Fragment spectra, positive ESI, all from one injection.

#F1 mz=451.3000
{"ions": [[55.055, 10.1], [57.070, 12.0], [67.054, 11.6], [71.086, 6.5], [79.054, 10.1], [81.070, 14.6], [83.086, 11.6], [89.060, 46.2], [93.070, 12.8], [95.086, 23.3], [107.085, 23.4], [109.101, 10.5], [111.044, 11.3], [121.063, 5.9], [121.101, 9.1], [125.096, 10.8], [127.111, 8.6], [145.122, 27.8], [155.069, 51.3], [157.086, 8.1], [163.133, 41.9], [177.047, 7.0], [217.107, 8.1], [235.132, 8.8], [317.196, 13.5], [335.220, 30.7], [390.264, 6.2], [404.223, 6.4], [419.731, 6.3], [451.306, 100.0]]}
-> By mass alone: 163.133 C8H19O3+, 157.086 C8H13O3+, 145.122 C8H17O2+, 127.111 C8H15O+, 125.096 C8H13O+, 121.101 C9H13+, 111.044 C6H7O2+, 109.101 C8H13+, 107.085 C8H11+, 95.086 C7H11+, 93.070 C7H9+, 89.060 C4H9O2+, 83.086 C6H11+, 81.070 C6H9+, 79.054 C6H7+, 67.054 C5H7+, 57.070 C4H9+, 55.055 C4H7+. No formula scored well. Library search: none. Observed at 384 s.

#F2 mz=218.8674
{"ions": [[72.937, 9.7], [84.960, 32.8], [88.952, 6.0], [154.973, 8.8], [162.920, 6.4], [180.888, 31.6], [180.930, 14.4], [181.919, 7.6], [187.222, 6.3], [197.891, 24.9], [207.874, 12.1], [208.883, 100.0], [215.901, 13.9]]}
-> Likely inorganic or metal-containing ion. Observed at 725 s.

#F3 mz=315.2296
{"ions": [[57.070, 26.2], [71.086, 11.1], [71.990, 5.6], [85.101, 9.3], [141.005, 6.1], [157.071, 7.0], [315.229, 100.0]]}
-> Tentatively the lipid FA 18:3 methyl ester (C19H32O2, [M+Na]+). This ion alone may not settle the call. Observed at 426 s.
Assigned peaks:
57.070: C4H9+
71.086: C5H11+
85.101: C6H13+
315.229: precursor

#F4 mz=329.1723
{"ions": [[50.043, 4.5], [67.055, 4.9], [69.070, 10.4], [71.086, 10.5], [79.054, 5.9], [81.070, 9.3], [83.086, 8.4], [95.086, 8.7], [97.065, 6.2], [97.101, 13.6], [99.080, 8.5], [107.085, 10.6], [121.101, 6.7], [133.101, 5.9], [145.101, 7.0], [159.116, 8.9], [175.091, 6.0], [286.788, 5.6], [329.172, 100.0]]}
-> Tentative composition C18H26NaO4+. This ion alone may not settle the call. Observed at 356 s.
Assigned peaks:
67.055: C5H7+
69.070: C5H9+
71.086: C5H11+
79.054: C6H7+
81.070: C6H9+
83.086: C6H11+
95.086: C7H11+
97.065: C6H9O+
97.101: C7H13+
99.080: C6H11O+
107.085: C8H11+
121.101: C9H13+
133.101: C10H13+
145.101: C11H13+
159.116: C12H15+
329.172: precursor

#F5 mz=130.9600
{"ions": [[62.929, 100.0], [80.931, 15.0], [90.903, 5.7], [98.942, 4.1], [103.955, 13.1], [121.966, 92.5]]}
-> Likely inorganic or metal-containing ion. Observed at 457 s.

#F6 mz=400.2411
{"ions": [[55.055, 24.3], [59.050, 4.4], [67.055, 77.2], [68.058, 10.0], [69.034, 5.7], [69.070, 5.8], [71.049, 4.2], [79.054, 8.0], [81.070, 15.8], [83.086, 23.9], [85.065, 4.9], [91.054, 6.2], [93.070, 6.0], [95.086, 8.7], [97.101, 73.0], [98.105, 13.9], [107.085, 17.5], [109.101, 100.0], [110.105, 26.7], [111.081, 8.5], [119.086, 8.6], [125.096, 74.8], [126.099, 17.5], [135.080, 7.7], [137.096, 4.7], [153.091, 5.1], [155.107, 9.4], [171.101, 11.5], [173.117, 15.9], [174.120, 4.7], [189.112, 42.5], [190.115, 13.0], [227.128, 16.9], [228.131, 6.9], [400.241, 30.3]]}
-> By mass alone: 173.117 C9H17O3+, 171.101 C9H15O3+, 155.107 C9H15O2+, 153.091 C9H13O2+, 135.080 C9H11O+, 125.096 C8H13O+, 119.086 C9H11+, 111.081 C7H11O+, 109.101 C8H13+, 107.085 C8H11+, 97.101 C7H13+, 95.086 C7H11+, 93.070 C7H9+, 91.054 C7H7+, 83.086 C6H11+, 81.070 C6H9+, 79.054 C6H7+, 69.070 C5H9+, 69.034 C4H5O+, 67.055 C5H7+, 55.055 C4H7+. No formula scored well. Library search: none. Observed at 357 s.

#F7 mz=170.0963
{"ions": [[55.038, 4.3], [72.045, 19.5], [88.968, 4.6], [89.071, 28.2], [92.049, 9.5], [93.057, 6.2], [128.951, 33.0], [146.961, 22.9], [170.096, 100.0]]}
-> Composition C12H12N+; not identified further. Some main peaks are unassigned, so the spectrum may be mixed. Observed at 553 s.

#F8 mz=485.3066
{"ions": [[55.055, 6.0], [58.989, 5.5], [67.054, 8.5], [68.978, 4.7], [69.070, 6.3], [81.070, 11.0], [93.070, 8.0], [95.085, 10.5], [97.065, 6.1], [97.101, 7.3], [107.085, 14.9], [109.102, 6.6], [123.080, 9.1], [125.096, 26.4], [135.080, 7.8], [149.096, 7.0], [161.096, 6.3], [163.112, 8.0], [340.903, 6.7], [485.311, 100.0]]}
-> By mass alone: 163.112 C11H15O+, 161.096 C11H13O+, 149.096 C10H13O+, 135.080 C9H11O+, 125.096 C8H13O+, 123.080 C8H11O+, 109.102 C8H13+, 107.085 C8H11+, 97.101 C7H13+, 97.065 C6H9O+, 95.085 C7H11+, 93.070 C7H9+, 81.070 C6H9+, 67.054 C5H7+, 55.055 C4H7+. Candidate ion formulas, none certain: C24H46NaO8+ 0.20. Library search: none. Observed at 351 s.

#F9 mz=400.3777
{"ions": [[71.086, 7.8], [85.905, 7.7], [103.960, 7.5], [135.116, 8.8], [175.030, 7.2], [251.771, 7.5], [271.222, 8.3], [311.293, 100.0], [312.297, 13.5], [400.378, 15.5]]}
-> Tentative composition C24H50NO3+. Observed at 454 s.
Assigned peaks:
71.086: C5H11+
135.116: C10H15+
311.293: C20H39O2+
400.378: precursor

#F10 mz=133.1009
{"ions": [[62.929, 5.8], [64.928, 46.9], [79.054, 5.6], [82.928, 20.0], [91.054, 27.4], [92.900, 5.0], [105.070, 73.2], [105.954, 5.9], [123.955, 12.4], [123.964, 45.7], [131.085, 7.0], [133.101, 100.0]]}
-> Composition C10H13+; not identified further. A better scan would help confirm this. Observed at 391 s.

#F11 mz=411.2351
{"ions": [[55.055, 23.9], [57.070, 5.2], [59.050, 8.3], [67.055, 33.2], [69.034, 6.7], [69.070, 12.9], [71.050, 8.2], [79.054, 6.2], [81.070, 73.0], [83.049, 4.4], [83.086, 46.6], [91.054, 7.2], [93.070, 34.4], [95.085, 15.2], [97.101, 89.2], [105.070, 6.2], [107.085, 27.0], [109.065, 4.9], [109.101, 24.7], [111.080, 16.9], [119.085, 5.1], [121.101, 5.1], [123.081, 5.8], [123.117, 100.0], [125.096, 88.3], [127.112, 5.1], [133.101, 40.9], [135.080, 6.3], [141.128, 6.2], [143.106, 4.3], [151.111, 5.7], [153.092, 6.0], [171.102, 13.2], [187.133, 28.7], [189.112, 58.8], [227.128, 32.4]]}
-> By mass alone: 171.102 C9H15O3+, 141.128 C9H17O+, 135.080 C9H11O+, 133.101 C10H13+, 127.112 C8H15O+, 125.096 C8H13O+, 123.117 C9H15+, 123.081 C8H11O+, 121.101 C9H13+, 119.085 C9H11+, 111.080 C7H11O+, 109.101 C8H13+, 107.085 C8H11+, 105.070 C8H9+, 97.101 C7H13+, 95.085 C7H11+, 93.070 C7H9+, 91.054 C7H7+, 83.086 C6H11+, 81.070 C6H9+, 79.054 C6H7+, 71.050 C4H7O+, 69.070 C5H9+, 69.034 C4H5O+, 67.055 C5H7+, 59.050 C3H7O+, 57.070 C4H9+, 55.055 C4H7+. Candidate ion formulas, none certain: C20H36NaO7+ 0.13. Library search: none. Observed at 361 s.

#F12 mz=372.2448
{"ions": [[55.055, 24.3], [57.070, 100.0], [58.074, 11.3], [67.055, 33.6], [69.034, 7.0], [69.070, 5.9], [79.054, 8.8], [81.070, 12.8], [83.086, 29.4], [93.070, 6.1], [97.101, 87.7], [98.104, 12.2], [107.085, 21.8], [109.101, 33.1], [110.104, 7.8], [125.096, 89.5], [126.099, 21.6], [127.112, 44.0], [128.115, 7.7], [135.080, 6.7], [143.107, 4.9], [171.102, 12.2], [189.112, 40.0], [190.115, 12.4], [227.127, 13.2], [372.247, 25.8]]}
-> By mass alone: 171.102 C9H15O3+, 135.080 C9H11O+, 127.112 C8H15O+, 125.096 C8H13O+, 109.101 C8H13+, 107.085 C8H11+, 97.101 C7H13+, 93.070 C7H9+, 83.086 C6H11+, 81.070 C6H9+, 79.054 C6H7+, 69.070 C5H9+, 69.034 C4H5O+, 67.055 C5H7+, 57.070 C4H9+, 55.055 C4H7+. No formula scored well. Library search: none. Observed at 349 s.

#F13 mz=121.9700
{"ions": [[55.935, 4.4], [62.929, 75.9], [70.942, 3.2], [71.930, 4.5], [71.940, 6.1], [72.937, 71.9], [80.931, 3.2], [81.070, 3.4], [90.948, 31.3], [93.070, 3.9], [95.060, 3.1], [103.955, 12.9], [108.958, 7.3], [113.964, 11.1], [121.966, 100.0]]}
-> Likely inorganic or metal-containing ion. Observed at 454 s.

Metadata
Source: Homo sapiens
Acquired on: Q Exactive
Sample: method: C18 reverse phase, positive mode, Q Exactive; material: stool; extract: ethanol-water (9:1); treatment: sleep restriction/sleep loss; time: visit 2
Study: ONR Primary - Stool
